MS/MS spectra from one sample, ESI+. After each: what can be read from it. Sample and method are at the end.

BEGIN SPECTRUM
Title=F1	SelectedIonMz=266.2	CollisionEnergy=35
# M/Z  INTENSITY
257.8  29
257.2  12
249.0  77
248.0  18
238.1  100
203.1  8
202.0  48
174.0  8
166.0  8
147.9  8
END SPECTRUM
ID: Tentative composition C13H32NO4+. The call may need more than this one scan. Retention time: 16.7 min.

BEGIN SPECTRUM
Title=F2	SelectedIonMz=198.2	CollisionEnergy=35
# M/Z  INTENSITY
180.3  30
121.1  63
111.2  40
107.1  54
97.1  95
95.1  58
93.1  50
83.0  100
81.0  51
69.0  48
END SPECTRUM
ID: Tentative composition C12H24NO+. The call may need more than this one scan. Retention time: 17.6 min.

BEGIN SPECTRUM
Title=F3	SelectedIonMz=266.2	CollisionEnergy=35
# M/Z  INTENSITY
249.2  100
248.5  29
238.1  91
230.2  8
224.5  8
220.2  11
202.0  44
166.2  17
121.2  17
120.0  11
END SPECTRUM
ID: Tentative composition C13H32NO4+. The call may need more than this one scan. Retention time: 17.7 min.

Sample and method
Dataset: Comparison of leaf metabolites among spinach varieties 2
